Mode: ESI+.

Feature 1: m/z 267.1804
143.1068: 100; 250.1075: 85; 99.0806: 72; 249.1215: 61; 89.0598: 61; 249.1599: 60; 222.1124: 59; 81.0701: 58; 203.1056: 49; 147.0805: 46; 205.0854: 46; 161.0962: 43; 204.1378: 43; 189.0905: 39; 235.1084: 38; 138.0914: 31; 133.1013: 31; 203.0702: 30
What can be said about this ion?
Small ions: 138.0914 C8H12NO+, 89.0598 C4H9O2+. Commonly read as 89.0598 (polyethylene glycol unit), though other structures fit. Retention time: 3.8 min.

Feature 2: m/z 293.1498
293.1495: 100 = precursor; 127.1043: 62; 128.1077: 60 = C7H14NO+ loss of C8H7NO3; 275.1383: 25 = C15H19N2O3+ loss of H2O; 261.1238: 21 = C14H17N2O3+ loss of CH4O; 204.1385: 21 = C13H18NO+ loss of C2H3NO3; 276.1230: 15 = C15H18NO4+ loss of NH3; 248.1280: 13 = C14H18NO3+ loss of CH3NO; 247.1435: 13 = C14H19N2O2+ loss of CH2O2; 176.1070: 12 = C11H14NO+ loss of C4H7NO3; 249.1601: 11 = C14H21N2O2+ loss of CO2; 202.1231: 10 = C13H16NO+ loss of C2H5NO3; 275.1013: 7; 124.0756: 6 = C7H10NO+ loss of C8H11NO3; 91.1131: 6; 145.1008: 5 = C11H13+ loss of C4H8N2O4; 215.1059: 5 = C14H15O2+ loss of CH6N2O2; 230.1175: 5 = C14H16NO2+ loss of CH5NO2
Annotation?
Best ion formula, uncertain: C15H21N2O4+. Retention time: 3.8 min.

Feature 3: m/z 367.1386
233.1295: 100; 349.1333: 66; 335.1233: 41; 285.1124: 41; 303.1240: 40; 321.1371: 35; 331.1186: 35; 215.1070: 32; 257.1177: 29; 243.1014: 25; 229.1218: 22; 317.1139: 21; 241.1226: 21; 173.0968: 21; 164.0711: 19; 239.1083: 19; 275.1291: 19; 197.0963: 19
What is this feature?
Ion C18H23O8+, likely [M+H]+ of C18H22O8; structure open. Retention time: 3.8 min.

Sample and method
Source given for the study: environmental samples
Instrument: Q Exactive
Preparation in this study: Seawater filtered (0.2 um Sterivex), acidified to pH 2, extracted on PPL cartridges, eluted with methanol; analysed by UHPLC-Q Exactive orbitrap LC-MS/MS.
Setting: dark incubation experiment
Time: initial
Material: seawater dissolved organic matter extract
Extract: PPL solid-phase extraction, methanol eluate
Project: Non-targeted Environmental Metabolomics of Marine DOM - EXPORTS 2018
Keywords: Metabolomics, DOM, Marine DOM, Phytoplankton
